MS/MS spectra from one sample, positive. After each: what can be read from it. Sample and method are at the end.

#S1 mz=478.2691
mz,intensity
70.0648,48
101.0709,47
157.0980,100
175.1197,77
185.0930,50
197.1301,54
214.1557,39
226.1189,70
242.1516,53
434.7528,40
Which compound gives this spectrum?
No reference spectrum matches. No formula scored well. Fragments with one fitting formula: 101.0709 C4H9N2O+, 70.0648 C4H8N+. Elutes at 162 s.

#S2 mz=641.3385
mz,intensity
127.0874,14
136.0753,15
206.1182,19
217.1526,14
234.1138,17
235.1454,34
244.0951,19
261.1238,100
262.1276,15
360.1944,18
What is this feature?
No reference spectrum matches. No formula scored well. Elutes at 165 s.

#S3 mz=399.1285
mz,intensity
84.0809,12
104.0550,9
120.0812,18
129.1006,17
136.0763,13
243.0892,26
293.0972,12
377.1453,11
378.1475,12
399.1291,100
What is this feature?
[M+Na]+ of C17H20N4O6; best candidate, uncertain: Riboflavin, Cc1cc2nc3c(=O)[nH]c(=O)nc-3n(CC(O)C(O)C(O)CO)c2cc1C. A better scan would help confirm this. Confidence 0.54. Elutes at 167 s.
Candidates for C17H20N4O6 [M+Na]+, with the chance of each: Riboflavin, Cc1cc2nc3c(=O)[nH]c(=O)nc-3n(CC(O)C(O)C(O)CO)c2cc1C 54%; Cc1ccc2c(nc3c(=O)[nH]c(=O)nc-3n2CC(O)C(O)C(O)CO)c1C 6%; none of these 40%
Annotated peaks: 399.1291 = precursor; 293.0972 = C11H16N3NaO5+•; 136.0763 = C8H10NO+; 120.0812 = C8H10N+; 84.0809 = C5H10N+

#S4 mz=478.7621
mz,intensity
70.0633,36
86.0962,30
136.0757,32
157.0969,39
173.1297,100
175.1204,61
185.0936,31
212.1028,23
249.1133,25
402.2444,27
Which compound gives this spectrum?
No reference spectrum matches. No formula scored well. Fragments with one fitting formula: 86.0962 C5H12N+. Elutes at 168 s.

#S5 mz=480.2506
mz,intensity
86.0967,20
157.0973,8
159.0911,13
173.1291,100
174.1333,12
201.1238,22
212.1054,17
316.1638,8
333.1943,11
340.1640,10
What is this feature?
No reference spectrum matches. Tentative formulas, best first: C27H34N3O5+ (87% of fragment height). Fragments with one fitting formula: 86.0967 C5H12N+. Elutes at 170 s.

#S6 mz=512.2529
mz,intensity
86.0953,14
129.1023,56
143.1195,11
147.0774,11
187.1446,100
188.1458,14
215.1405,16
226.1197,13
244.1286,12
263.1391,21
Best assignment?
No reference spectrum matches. No formula scored well. Fragments with one fitting formula: 143.1195 C7H15N2O+. Elutes at 172 s.

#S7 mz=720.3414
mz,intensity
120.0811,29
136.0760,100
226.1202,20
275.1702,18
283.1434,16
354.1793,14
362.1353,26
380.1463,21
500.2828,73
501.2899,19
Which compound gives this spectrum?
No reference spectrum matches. No formula scored well. Fragments with one fitting formula: 120.0811 C8H10N+. Elutes at 175 s.

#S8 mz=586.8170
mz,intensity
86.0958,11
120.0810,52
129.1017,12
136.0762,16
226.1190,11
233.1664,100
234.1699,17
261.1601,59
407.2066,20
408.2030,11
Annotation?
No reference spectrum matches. No formula scored well. Fragments with one fitting formula: 120.0810 C8H10N+, 86.0958 C5H12N+. Elutes at 178 s.

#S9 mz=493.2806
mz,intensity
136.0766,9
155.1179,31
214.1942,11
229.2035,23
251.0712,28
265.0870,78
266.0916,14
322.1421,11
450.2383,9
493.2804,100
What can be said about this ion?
Tentatively O=C1CC2NCCCNCCCCN(CCCN1)C(=O)C1c3c(cccc32)OC1c1ccc(O)cc1 or a related isomer (C28H36N4O4, [M+H]+). Confidence 0.51. Elutes at 179 s.
Candidates for C28H36N4O4 [M+H]+, with the chance of each: O=C1C2c3cc(ccc3OC2c2ccc(O)cc2)C2CC(O)=NCCCN1CCCCNCCCN2 27%; O=C1CC2NCCCNCCCCN(CCCN1)C(=O)C=Cc1ccc(O)c(c1)Oc1ccc2cc1 15%; O=C1CC2NCCCNCCCCN(CCCN1)C(=O)C1c3c(cccc32)OC1c1ccc(O)cc1 14%; none of these 44%
Annotated peaks: 493.2804 = precursor; 450.2383 = C26H32N3O4+ loss of C2H5N; 265.0870 = C17H13O3+; 251.0712 = C16H11O3+; 229.2035 = C11H25N4O+; 155.1179 = C8H15N2O+; 136.0766 = C8H10NO+

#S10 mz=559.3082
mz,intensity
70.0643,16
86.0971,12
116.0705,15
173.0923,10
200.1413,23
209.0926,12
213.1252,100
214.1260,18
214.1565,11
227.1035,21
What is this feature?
Ion C24H43N6O9+, likely [M+H]+ of C24H42N6O9; structure open. A better scan would help confirm this. Confidence 0.83. Elutes at 182 s.
Annotated peaks: 214.1565 = C10H20N3O2+; 213.1252 = C10H17N2O3+; 209.0926 = C10H13N2O3+; 173.0923 = C7H13N2O3+; 116.0705 = C5H10NO2+; 86.0971 = C5H12N+; 70.0643 = C4H8N+

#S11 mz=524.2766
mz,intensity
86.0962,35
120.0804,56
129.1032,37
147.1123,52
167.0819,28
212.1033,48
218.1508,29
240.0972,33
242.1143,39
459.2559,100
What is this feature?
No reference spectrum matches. No formula scored well. Fragments with one fitting formula: 147.1123 C6H15N2O2+, 129.1032 C6H13N2O+, 86.0962 C5H12N+. Elutes at 183 s.

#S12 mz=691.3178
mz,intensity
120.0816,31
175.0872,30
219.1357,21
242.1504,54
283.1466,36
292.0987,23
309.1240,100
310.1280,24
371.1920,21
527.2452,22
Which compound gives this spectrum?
Ion formula probably C33H47N4O12+. A better scan would help confirm this. Confidence 0.68. Elutes at 185 s.
Annotated peaks: 309.1240 = C18H17N2O3+; 242.1504 = C11H20N3O3+; 219.1357 = C9H19N2O4+; 175.0872 = C10H11N2O+; 120.0816 = C8H10N+

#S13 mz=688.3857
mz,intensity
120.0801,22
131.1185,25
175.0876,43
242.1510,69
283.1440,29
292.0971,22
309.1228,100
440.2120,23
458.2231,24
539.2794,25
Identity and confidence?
Ion formula probably C30H54N7O11+. Confidence 0.53. Elutes at 186 s.
Annotated peaks: 309.1228 = C18H17N2O3+; 283.1440 = C17H19N2O2+; 242.1510 = C11H20N3O3+; 175.0876 = C10H11N2O+; 131.1185 = C6H15N2O+; 120.0801 = C8H10N+

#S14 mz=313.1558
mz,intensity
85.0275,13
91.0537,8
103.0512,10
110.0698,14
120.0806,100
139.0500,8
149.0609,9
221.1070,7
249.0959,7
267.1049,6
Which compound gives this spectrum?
[M+H]+ of C18H20N2O3; probably Phe-Phe, NC(Cc1ccccc1)C(=O)NC(Cc1ccccc1)C(=O)O or a near isomer. Class: Carboxylic acids and derivatives. Confidence 0.81. Elutes at 190 s.
Candidates for C18H20N2O3 [M+H]+, with the chance of each: Phe-Phe, NC(Cc1ccccc1)C(=O)NC(Cc1ccccc1)C(=O)O 81%; none of these 19%
Annotated peaks: 221.1070 = C15H13N2+ loss of C3H8O3; 149.0609 = C9H9O2+; 139.0500 = C6H7N2O2+; 120.0806 = C8H10N+; 103.0512 = C3H7N2O2+; 91.0537 = C7H7+; 85.0275 = C4H5O2+

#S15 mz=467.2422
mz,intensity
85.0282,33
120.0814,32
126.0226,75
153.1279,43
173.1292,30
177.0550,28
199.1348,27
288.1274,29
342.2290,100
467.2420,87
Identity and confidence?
Ion C20H39N2O8S+, likely [M+H]+ of C20H38N2O8S; structure open. Confidence 0.87. Elutes at 194 s.
Candidates for C20H38N2O8S [M+H]+, with the chance of each: C[N+](C)(C)CC(CC(=O)[O-])OC(=O)CCCCCCCCCC(=O)NCCS(=O)(=O)O (in silico) 23%; none of these 77%
Annotated peaks: 467.2420 = precursor; 342.2290 = C18H32NO5+; 288.1274 = C13H22NO4S+; 199.1348 = C11H19O3+; 177.0550 = C10H9O3+; 173.1292 = C8H17N2O2+; 153.1279 = C10H17O+; 126.0226 = C2H8NO3S+; 120.0814 = C8H10N+; 85.0282 = C4H5O2+

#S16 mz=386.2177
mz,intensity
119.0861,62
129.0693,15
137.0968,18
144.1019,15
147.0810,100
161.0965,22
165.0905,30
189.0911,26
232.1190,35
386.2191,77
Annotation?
Ion C19H32NO7+, likely [M+H]+ of C19H31NO7; structure open. Confidence 0.81. Elutes at 195 s.
Annotated peaks: 386.2191 = precursor; 232.1190 = C10H18NO5+; 189.0911 = C12H13O2+; 165.0905 = C10H13O2+; 161.0965 = C11H13O+; 147.0810 = C10H11O+; 144.1019 = C7H14NO2+; 137.0968 = C9H13O+; 129.0693 = C10H9+; 119.0861 = C9H11+

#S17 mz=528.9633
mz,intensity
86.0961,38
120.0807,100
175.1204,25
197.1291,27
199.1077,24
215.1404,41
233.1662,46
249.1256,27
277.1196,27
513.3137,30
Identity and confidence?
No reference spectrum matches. No formula scored well. Fragments with one fitting formula: 120.0807 C8H10N+, 86.0961 C5H12N+. Elutes at 195 s.

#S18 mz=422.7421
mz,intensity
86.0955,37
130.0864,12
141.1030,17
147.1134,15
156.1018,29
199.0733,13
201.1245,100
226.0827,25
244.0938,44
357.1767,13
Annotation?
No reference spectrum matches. No formula scored well. Fragments with one fitting formula: 86.0955 C5H12N+. Elutes at 196 s.

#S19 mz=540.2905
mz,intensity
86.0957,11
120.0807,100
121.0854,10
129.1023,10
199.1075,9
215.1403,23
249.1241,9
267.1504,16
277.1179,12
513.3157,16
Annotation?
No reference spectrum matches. No formula scored well. Fragments with one fitting formula: 120.0807 C8H10N+, 86.0957 C5H12N+. Elutes at 198 s.

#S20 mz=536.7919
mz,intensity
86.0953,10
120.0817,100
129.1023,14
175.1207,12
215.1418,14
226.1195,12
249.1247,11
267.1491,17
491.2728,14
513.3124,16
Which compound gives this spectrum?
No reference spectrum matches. No formula scored well. Fragments with one fitting formula: 120.0817 C8H10N+, 86.0953 C5H12N+. Elutes at 198 s.

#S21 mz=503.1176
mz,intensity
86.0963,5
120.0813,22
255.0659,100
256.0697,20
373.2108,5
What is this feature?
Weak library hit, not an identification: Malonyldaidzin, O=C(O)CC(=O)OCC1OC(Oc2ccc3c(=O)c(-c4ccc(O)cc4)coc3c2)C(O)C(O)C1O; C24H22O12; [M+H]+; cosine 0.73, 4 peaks. Tentative formulas, best first: C18H24N4O11P+ (86% of fragment height). Fragments with one fitting formula: 120.0813 C8H10N+. Elutes at 200 s.

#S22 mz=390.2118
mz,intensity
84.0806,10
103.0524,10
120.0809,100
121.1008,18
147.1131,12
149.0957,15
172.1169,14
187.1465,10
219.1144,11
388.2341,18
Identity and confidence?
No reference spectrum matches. No formula scored well. Fragments with one fitting formula: 120.0809 C8H10N+, 84.0806 C5H10N+. Elutes at 200 s.

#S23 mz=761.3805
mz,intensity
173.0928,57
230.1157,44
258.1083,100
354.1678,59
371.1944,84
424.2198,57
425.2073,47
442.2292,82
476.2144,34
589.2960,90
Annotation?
Ion C35H53N8O11+, likely [M+H]+ of C35H52N8O11; structure open. Confidence 0.82. Elutes at 201 s.
Annotated peaks: 258.1083 = C10H16N3O5+; 173.0928 = C7H13N2O3+

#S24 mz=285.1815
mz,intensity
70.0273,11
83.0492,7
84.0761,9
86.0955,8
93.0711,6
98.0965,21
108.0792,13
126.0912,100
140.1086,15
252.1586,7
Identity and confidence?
Ion C14H25N2O4+, likely [M+H]+ of C14H24N2O4; structure open. Confidence 0.79. Elutes at 203 s.
Annotated peaks: 126.0912 = C7H12NO+; 98.0965 = C6H12N+; 93.0711 = C7H9+; 86.0955 = C5H12N+; 83.0492 = C5H7O+

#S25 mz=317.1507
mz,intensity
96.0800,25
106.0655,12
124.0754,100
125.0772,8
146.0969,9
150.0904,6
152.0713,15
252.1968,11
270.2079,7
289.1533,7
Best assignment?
Ion C17H21N2O4+, likely [M+H]+ of C17H20N2O4; structure open. Confidence 0.89. Elutes at 203 s.
Annotated peaks: 289.1533 = C16H21N2O3+ loss of CO; 152.0713 = C8H10NO2+; 150.0904 = C9H12NO+; 146.0969 = C10H12N+; 124.0754 = C7H10NO+; 106.0655 = C7H8N+; 96.0800 = C6H10N+

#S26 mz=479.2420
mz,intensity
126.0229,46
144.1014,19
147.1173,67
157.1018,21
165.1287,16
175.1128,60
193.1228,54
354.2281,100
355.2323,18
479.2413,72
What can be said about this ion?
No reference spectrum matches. No formula scored well. Fragments with one fitting formula: 165.1287 C11H17O+, 157.1018 C12H13+, 147.1173 C11H15+. Elutes at 204 s.

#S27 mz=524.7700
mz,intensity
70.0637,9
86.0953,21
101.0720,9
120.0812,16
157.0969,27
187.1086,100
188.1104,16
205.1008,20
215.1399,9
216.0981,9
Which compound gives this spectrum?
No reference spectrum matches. No formula scored well. Fragments with one fitting formula: 120.0812 C8H10N+, 101.0720 C4H9N2O+. Elutes at 205 s.

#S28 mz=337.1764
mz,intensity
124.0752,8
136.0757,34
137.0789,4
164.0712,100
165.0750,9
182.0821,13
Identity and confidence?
Ion formula probably C17H25N2O5+. Confidence 0.54. Elutes at 208 s.
Annotated peaks: 182.0821 = C9H12NO3+; 164.0712 = C9H10NO2+; 136.0757 = C8H10NO+; 124.0752 = C7H10NO+

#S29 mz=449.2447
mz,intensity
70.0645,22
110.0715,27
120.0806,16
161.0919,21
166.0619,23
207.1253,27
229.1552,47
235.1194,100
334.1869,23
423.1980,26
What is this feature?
Reads as magnesium adduct ion (MgC17H37N4O8+). Confidence 0.81. Elutes at 209 s.

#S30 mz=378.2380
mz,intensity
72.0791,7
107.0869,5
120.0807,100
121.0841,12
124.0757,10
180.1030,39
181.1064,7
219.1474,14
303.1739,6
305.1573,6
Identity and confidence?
Tentatively Val-Ile-Phe, CCC(C)C(NC(=O)C(N)C(C)C)C(=O)NC(Cc1ccccc1)C(=O)O or a related isomer (C20H31N3O4, [M+H]+). Class: Polypeptides. A better scan would help confirm this. Confidence 0.51. Elutes at 210 s.
Candidates for C20H31N3O4 [M+H]+, with the chance of each: Val-Leu-Phe, CC(C)CC(NC(=O)C(N)C(C)C)C(=O)NC(Cc1ccccc1)C(=O)O 15%; Val-Ile-Phe, CCC(C)C(NC(=O)C(N)C(C)C)C(=O)NC(Cc1ccccc1)C(=O)O 6%; none of these 79%
Annotated peaks: 180.1030 = C10H14NO2+; 124.0757 = C7H10NO+; 120.0807 = C8H10N+; 107.0869 = C8H11+

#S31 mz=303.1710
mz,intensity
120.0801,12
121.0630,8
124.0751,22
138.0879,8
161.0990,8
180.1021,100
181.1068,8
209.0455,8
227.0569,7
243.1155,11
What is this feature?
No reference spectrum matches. Tentative formulas, best first: C17H23N2O3+ (49% of fragment height). Elutes at 210 s.

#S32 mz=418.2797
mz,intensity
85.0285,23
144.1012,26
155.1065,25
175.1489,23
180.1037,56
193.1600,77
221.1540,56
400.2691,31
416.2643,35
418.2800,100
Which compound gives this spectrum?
Ion C21H40NO7+, likely [M+H]+ of C21H39NO7; structure open. Confidence 0.77. Elutes at 213 s.
Annotated peaks: 418.2800 = precursor; 400.2691 = C21H38NO6+ loss of H2O; 221.1540 = C14H21O2+; 193.1600 = C13H21O+; 180.1037 = C10H14NO2+; 175.1489 = C13H19+; 155.1065 = C9H15O2+; 144.1012 = C7H14NO2+; 85.0285 = C4H5O2+

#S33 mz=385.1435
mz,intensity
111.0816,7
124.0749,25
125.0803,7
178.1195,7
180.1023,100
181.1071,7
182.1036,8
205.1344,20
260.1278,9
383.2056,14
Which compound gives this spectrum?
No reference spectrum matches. No formula scored well. Fragments with one fitting formula: 111.0816 C7H11O+. Elutes at 214 s.

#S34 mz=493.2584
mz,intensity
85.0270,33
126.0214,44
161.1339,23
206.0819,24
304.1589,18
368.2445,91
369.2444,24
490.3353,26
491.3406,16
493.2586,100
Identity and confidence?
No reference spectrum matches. No formula scored well. Fragments with one fitting formula: 161.1339 C12H17+. Elutes at 217 s.

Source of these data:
Source: Acinonyx jubatus
MS platform: maXis
Data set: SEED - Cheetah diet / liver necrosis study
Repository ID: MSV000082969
